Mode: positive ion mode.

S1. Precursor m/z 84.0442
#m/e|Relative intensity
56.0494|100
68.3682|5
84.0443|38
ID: The ion is C4H6NO+. A better scan would help confirm this. RT = 551 s Collision energy 50.
Assigned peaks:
56.0494 C3H6N+ (loss of CO)
84.0443 C4H6NO+ (precursor)

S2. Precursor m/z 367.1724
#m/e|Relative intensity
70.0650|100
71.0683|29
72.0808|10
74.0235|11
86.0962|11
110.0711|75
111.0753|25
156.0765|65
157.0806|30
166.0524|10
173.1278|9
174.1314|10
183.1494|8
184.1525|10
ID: Likely formula C14H27N3O6S ([M+H]+, ion C14H28N3O6S+). The selected precursor is its M+1 isotope peak. The spectrum may be mixed. RT = 559 s Collision energy 50.

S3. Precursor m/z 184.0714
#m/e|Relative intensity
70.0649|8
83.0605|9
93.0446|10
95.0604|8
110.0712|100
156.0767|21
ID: Tentatively 2-formamido-3-(1H-imidazol-5-yl)propanoic acid, O=CNC(Cc1cnc[nH]1)C(=O)O (C7H9N3O3, [M+H]+). Class: Carboxylic acids and derivatives. RT = 550 s Collision energy 50.
Assigned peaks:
70.0649 C4H8N+
83.0605 C4H7N2+
93.0446 C5H5N2+ (loss of C2H5NO3)
95.0604 C5H7N2+ (loss of C2H3NO3)
110.0712 C5H8N3+ (loss of C2H2O3)
156.0767 C6H10N3O2+ (loss of CO)
Structure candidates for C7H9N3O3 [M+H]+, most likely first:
2-formamido-3-(1H-imidazol-5-yl)propanoic acid, O=CNC(Cc1cnc[nH]1)C(=O)O 0.64
not listed 0.36

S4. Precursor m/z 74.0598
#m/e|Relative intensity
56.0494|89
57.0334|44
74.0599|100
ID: Likely formula C3H7NO ([M+H]+, ion C3H8NO+). RT = 554 s Collision energy 50.
Assigned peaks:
56.0494 C3H6N+ (loss of H2O)
57.0334 C3H5O+ (loss of NH3)
74.0599 C3H8NO+ (precursor)
Structure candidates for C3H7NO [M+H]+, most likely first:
Aminoacetone, CC(=O)CN 0.22
Propanamide, CCC(N)=O 0.09
2-aminoprop-2-en-1-ol, C=C(N)CO 0.03
not listed 0.66

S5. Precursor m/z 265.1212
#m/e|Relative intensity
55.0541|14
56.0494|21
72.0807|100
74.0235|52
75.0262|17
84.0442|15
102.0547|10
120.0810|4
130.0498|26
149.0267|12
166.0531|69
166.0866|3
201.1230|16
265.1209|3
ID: [M+H]+ of C10H20N2O4S; a weak lead is CC(C)C(N)C(=O)NC(CC[S+](C)[O-])C(=O)O or something close to it. RT = 554 s Collision energy 50.
Assigned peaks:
55.0541 C4H7+
56.0494 C3H6N+
72.0807 C4H10N+
74.0235 C2H4NO2+
84.0442 C4H6NO+
102.0547 C4H8NO2+
130.0498 C5H8NO3+
149.0267 C5H9O3S+
166.0531 C5H12NO3S+ (loss of C5H9NO)
201.1230 C9H17N2O3+ (loss of CH4OS)
265.1209 C10H21N2O4S+ (precursor)
Structure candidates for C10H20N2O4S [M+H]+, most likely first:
CC(C)C(N)C(=O)NC(CC[S+](C)[O-])C(=O)O 0.65
not listed 0.35

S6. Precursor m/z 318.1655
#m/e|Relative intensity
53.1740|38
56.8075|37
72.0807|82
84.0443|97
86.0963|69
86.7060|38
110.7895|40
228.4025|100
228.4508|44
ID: The ion is C13H24N3O6+. A better scan would help confirm this. Much of the strong signal is not assigned to this ion. RT = 552 s Collision energy 50.

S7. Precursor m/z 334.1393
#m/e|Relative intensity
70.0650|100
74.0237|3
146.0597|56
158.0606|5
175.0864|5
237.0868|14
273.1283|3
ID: Likely formula C16H19N3O5 ([M+H]+, ion C16H20N3O5+). RT = 555 s Collision energy 50.
Assigned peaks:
70.0650 C4H8N+
146.0597 C9H8NO+
158.0606 C10H8NO+
175.0864 C10H11N2O+
237.0868 C11H13N2O4+ (loss of C5H7NO)
Structure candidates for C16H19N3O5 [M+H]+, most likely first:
O=C(O)C(CC1(O)C(=O)Nc2ccccc21)NC(=O)C1CCCN1 (in silico) 0.16
not listed 0.84

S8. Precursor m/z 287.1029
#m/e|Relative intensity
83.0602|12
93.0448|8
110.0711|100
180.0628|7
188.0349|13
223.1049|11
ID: The ion is C10H20N2NaO4S+. A better scan would help confirm this. RT = 555 s Collision energy 50.

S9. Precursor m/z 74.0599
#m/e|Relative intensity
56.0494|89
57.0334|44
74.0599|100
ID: Likely formula C3H7NO ([M+H]+, ion C3H8NO+). RT = 550 s Collision energy 50.
Assigned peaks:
56.0494 C3H6N+ (loss of H2O)
57.0334 C3H5O+ (loss of NH3)
74.0599 C3H8NO+ (precursor)
Structure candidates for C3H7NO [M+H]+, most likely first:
Aminoacetone, CC(=O)CN 0.23
not listed 0.77

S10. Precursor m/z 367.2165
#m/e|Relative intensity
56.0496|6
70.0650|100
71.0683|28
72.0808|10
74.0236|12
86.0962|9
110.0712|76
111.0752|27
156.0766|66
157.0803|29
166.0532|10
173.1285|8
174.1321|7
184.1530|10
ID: [M+H]+ of C17H27N5O4; a weak lead is CCC(C)C(NC(=O)C1CCCN1)C(=O)NC(Cc1cnc[nH]1)C(=O)O or something close to it. The selected precursor is its M+1 isotope peak. RT = 560 s Collision energy 50.

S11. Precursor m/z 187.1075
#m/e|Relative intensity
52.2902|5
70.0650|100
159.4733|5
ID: Likely formula C8H14N2O3 ([M+H]+, ion C8H15N2O3+). A better scan would help confirm this. RT = 557 s Collision energy 50.
Assigned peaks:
70.0650 C4H8N+
Structure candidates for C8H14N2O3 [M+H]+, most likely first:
Alanyl-proline, CC(N)C(=O)N1CCCC1C(=O)O 0.19
not listed 0.81

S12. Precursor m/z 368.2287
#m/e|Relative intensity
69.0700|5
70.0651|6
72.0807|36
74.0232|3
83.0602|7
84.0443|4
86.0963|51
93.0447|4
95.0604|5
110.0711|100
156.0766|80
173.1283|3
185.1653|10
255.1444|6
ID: Likely formula C17H29N5O4 ([M+H]+, ion C17H30N5O4+). Class: Polypeptides. RT = 553 s Collision energy 50.
Assigned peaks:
69.0700 C5H9+
70.0651 C4H8N+
72.0807 C4H10N+
83.0602 C4H7N2+
86.0963 C5H12N+
95.0604 C5H7N2+
110.0711 C5H8N3+
156.0766 C6H10N3O2+
185.1653 C10H21N2O+
255.1444 C11H19N4O3+
Structure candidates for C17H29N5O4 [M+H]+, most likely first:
CCC(C)C(N)C(=O)NC(C(=O)NC(Cc1cnc[nH]1)C(=O)O)C(C)C 0.30
CC(C)CC(N)C(=O)NC(C(=O)NC(Cc1cnc[nH]1)C(=O)O)C(C)C 0.03
not listed 0.67

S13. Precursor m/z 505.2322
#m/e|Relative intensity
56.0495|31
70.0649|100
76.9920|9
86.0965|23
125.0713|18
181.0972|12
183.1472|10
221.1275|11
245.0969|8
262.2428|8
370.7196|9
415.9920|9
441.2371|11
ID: Tentative composition C21H37N4O8S+. RT = 548 s Collision energy 50.
Assigned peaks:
56.0495 C3H6N+
70.0649 C4H8N+
86.0965 C5H12N+
125.0713 C6H9N2O+
181.0972 C9H13N2O2+
221.1275 C12H17N2O2+
245.0969 C6H17N2O8+

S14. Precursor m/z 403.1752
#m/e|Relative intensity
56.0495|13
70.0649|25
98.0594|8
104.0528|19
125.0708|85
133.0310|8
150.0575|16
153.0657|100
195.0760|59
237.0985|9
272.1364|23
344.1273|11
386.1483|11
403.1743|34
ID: Losses from the precursor: NH3 to 386.1483. Low-mass fragments fit 153.0657 C7H9N2O2+, 125.0708 C6H9N2O+, 70.0649 C4H8N+, 56.0495 C3H6N+. Often a marker: 70.0649 (proline immonium); isomers are possible. Formula candidates: C15H27N6O5S+, score 0.48. RT = 555 s Collision energy 50.

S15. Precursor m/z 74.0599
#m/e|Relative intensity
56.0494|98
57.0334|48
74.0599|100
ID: Likely formula C3H7NO ([M+H]+, ion C3H8NO+). RT = 559 s Collision energy 50.
Assigned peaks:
56.0494 C3H6N+ (loss of H2O)
57.0334 C3H5O+ (loss of NH3)
74.0599 C3H8NO+ (precursor)
Structure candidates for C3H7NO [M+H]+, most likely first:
Aminoacetone, CC(=O)CN 0.39
Propanamide, CCC(N)=O 0.09
2-aminoprop-2-en-1-ol, C=C(N)CO 0.03
not listed 0.49

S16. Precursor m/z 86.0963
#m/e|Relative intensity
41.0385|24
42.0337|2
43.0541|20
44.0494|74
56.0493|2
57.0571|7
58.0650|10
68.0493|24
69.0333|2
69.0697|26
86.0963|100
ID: Likely formula C5H11N ([M+H]+, ion C5H12N+). RT = 550 s Collision energy 50.
Assigned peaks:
41.0385 C3H5+ (loss of C2H7N)
43.0541 C3H7+ (loss of C2H5N)
44.0494 C2H6N+ (loss of C3H6)
58.0650 C3H8N+ (loss of C2H4)
69.0697 C5H9+ (loss of NH3)
86.0963 C5H12N+ (precursor)
Structure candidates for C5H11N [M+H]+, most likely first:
pentan-2-imine, CCCC(C)=N 0.07
2-methylbutan-1-imine, CCC(C)C=N 0.03
not listed 0.90

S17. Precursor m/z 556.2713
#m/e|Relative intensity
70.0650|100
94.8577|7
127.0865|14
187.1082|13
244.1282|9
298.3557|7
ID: Tentative composition C23H38N7O9+. RT = 549 s Collision energy 50.
Assigned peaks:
70.0650 C4H8N+
127.0865 C6H11N2O+
187.1082 C8H15N2O3+
244.1282 C10H18N3O4+

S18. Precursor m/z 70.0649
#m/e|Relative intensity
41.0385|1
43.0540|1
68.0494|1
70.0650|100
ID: The ion is C4H8N+. RT = 556 s Collision energy 50.
Assigned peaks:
41.0385 C3H5+ (loss of CH3N)
43.0540 C3H7+ (loss of HCN)
70.0650 C4H8N+ (precursor)

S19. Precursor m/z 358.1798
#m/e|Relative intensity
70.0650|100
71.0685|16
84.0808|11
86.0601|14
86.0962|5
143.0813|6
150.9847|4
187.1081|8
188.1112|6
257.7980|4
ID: Likely formula C15H24N4O6 ([M+H]+, ion C15H25N4O6+). The selected precursor is its M+1 isotope peak. The spectrum may be mixed. RT = 557 s Collision energy 50.

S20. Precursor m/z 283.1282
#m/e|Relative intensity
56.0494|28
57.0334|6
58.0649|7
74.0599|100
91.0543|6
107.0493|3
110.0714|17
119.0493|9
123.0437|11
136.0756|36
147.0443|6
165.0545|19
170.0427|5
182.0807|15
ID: [M+H]+ of C13H18N2O5; probably Thr-Tyr, CC(O)C(N)C(=O)NC(Cc1ccc(O)cc1)C(=O)O or a near isomer. RT = 555 s Collision energy 50.
Assigned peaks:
56.0494 C3H6N+
57.0334 C3H5O+
58.0649 C3H8N+
74.0599 C3H8NO+
91.0543 C7H7+
119.0493 C8H7O+
123.0437 C7H7O2+
136.0756 C8H10NO+
147.0443 C9H7O2+
165.0545 C9H9O3+
182.0807 C9H12NO3+
Structure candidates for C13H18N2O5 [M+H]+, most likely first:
Thr-Tyr, CC(O)C(N)C(=O)NC(Cc1ccc(O)cc1)C(=O)O 0.74
not listed 0.26

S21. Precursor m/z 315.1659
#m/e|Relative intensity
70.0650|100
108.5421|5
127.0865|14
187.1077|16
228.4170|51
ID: Likely formula C13H22N4O5 ([M+H]+, ion C13H23N4O5+). RT = 552 s Collision energy 50.
Assigned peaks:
70.0650 C4H8N+
127.0865 C6H11N2O+
187.1077 C8H15N2O3+
Structure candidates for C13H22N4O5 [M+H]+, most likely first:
CC(N)C(=O)NCC(=O)N1CCCC1C(=O)NC(C)C(=O)O (in silico) 0.21
not listed 0.79

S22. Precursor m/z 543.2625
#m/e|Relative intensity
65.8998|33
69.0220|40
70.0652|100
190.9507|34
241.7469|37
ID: The ion is C22H40N4NaO10+. Another ion of the same compound would help confirm this. RT = 554 s Collision energy 50.

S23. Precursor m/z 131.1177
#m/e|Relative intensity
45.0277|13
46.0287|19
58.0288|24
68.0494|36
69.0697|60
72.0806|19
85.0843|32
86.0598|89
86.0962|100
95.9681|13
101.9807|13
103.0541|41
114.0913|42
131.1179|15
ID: Tentatively N-(5-aminopentyl)formamide, NCCCCCNC=O (C6H14N2O, [M+H]+). RT = 554 s Collision energy 50.
Assigned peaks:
46.0287 CH4NO+ (loss of C5H11N)
58.0288 C2H4NO+ (loss of C4H11N)
68.0494 C4H6N+ (loss of C2H9NO)
69.0697 C5H9+ (loss of CH6N2O)
72.0806 C4H10N+ (loss of C2H5NO)
86.0598 C4H8NO+ (loss of C2H7N)
86.0962 C5H12N+ (loss of CH3NO)
114.0913 C6H12NO+ (loss of NH3)
131.1179 C6H15N2O+ (precursor)
Structure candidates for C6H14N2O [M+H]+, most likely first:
N-(5-aminopentyl)formamide, NCCCCCNC=O 0.51
N-(1-aminopentyl)formamide, CCCCC(N)NC=O 0.04
not listed 0.45

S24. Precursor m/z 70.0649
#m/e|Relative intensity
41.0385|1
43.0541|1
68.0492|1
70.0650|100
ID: The ion is C4H8N+. RT = 551 s Collision energy 50.
Assigned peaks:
41.0385 C3H5+ (loss of CH3N)
43.0541 C3H7+ (loss of HCN)
70.0650 C4H8N+ (precursor)

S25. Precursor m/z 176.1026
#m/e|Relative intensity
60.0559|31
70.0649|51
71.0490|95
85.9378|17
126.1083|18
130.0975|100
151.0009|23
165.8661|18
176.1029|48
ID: Tentatively 5-Guanidino-2-hydroxypentanoic acid, N=C(N)NCCCC(O)C(=O)O (C6H13N3O3, [M+H]+). RT = 556 s Collision energy 50.
Assigned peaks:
70.0649 C4H8N+
71.0490 C4H7O+
130.0975 C5H12N3O+ (loss of CH2O2)
176.1029 C6H14N3O3+ (precursor)
Structure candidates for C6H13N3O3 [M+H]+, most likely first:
5-Guanidino-2-hydroxypentanoic acid, N=C(N)NCCCC(O)C(=O)O 0.60
not listed 0.40

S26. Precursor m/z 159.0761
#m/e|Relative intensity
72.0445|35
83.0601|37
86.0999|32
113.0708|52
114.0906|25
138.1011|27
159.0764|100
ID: Likely formula C6H10N2O3 ([M+H]+, ion C6H11N2O3+). RT = 556 s Collision energy 50.
Assigned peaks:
72.0445 C3H6NO+ (loss of C3H5NO2)
83.0601 C4H7N2+ (loss of C2H4O3)
113.0708 C5H9N2O+ (loss of CH2O2)
159.0764 C6H11N2O3+ (precursor)
Structure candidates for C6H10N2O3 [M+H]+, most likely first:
5-hydroxyectoine, CC1=NC(C(=O)O)C(O)CN1 0.24
5-hydroxy-2-methylidene-1,3-diazinane-4-carboxylic acid, C=C1NCC(O)C(C(=O)O)N1 0.07
not listed 0.69

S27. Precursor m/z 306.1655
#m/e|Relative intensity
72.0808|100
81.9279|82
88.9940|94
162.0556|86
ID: [M+H]+ of C12H23N3O6; a weak lead is Ser-Leu-Ser, CC(C)CC(NC(=O)C(N)CO)C(=O)NC(CO)C(=O)O or something close to it. A better scan would help confirm this. RT = 555 s Collision energy 50.
Assigned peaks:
72.0808 C4H10N+
162.0556 C9H8NO2+
Structure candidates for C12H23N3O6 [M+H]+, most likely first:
Ser-Leu-Ser, CC(C)CC(NC(=O)C(N)CO)C(=O)NC(CO)C(=O)O 0.30
Leu-Ser-Ser, CC(C)CC(N)C(=O)NC(CO)C(=O)NC(CO)C(=O)O 0.14
Ser-Ser-Leu, CC(C)CC(NC(=O)C(CO)NC(=O)C(N)CO)C(=O)O 0.10
Ser-Ser-Ile, CCC(C)C(NC(=O)C(CO)NC(=O)C(N)CO)C(=O)O 0.06
Ile-Ser-Ser, CCC(C)C(N)C(=O)NC(CO)C(=O)NC(CO)C(=O)O 0.05
not listed 0.35

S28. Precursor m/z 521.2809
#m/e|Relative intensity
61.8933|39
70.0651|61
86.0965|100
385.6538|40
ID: [2M+H]+ of C11H20N2O5; probably Leu-Glu, CC(C)CC(N)C(=O)NC(CCC(=O)O)C(=O)O or a near isomer. Another ion of the same compound would help confirm this. RT = 552 s Collision energy 50.
Assigned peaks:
70.0651 C4H8N+
86.0965 C5H12N+

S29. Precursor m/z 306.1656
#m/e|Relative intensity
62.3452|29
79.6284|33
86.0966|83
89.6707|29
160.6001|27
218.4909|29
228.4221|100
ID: The ion is C12H24N3O6+. A better scan would help confirm this. Much of the strong signal is not assigned to this ion. RT = 550 s Collision energy 50.

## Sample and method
Source: Escherichia coli
Mass spectrometer: Thermo Orbitrap Exploris 240
Dose: 4x MIC
Time: 4 h
Strain: clinical isolate
Material: culture supernatant
Study: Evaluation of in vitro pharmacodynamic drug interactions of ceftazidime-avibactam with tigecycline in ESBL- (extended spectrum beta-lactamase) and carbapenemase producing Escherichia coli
